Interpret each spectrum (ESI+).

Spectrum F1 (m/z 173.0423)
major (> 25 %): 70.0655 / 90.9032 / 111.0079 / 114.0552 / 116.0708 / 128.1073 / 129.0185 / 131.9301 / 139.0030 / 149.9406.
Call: Low-mass fragments fit 129.0185 C5H5O4+. Retention 19 s.

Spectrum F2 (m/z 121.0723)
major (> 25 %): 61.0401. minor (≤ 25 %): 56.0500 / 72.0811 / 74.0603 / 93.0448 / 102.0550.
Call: Tentative composition C2H9N4O2+. A better scan would help confirm this. Confidence 0.88. Retention 20 s.

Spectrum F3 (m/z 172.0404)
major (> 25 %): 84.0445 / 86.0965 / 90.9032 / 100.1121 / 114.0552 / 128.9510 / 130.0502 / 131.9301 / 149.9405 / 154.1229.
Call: The ion is C5H11NNaO2S+. Another ion of the same compound would help confirm this. Much of the strong signal is not assigned to this ion. Retention 20 s.

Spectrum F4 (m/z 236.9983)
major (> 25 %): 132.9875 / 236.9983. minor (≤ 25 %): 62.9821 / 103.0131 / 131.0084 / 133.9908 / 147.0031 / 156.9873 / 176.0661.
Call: Reads as inorganic or metal-containing ion. A better scan would help confirm this. Confidence 0.78. Retention 21 s.

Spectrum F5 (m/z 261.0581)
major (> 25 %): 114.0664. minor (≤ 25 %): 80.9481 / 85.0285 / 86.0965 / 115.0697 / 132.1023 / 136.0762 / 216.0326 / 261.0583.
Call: The ion is C8H14NaO8+. A better scan would help confirm this. Retention 21 s.

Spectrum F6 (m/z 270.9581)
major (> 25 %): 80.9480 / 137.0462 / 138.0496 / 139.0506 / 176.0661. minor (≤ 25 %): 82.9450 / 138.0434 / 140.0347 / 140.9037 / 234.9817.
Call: Reads as inorganic or metal-containing ion. A better scan would help confirm this. Confidence 0.78. Retention 21 s.

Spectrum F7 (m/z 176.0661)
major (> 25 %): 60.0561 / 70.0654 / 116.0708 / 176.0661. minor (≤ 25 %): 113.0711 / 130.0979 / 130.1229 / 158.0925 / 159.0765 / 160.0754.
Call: Low-mass fragments fit 113.0711 C5H9N2O+. Retention 23 s.

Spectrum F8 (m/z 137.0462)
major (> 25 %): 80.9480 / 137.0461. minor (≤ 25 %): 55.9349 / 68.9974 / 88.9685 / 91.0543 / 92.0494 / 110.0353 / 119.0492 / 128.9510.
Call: The ion is C5H5N4O+. A better scan would help confirm this. Retention 24 s.

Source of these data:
Sample origin: Homo sapiens
MS platform: Q Exactive
Study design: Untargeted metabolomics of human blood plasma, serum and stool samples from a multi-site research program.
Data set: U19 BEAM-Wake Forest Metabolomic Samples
Keywords: Serum, Plasma, Fecal
MassIVE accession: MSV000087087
